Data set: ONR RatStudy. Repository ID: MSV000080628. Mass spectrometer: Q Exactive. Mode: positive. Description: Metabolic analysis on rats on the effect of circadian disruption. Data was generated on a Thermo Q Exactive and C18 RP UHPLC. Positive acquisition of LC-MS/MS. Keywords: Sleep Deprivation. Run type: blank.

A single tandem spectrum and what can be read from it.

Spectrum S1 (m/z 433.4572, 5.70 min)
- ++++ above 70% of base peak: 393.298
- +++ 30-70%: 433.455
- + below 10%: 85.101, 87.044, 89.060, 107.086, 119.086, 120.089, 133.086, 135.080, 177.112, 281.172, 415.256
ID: Not annotated.
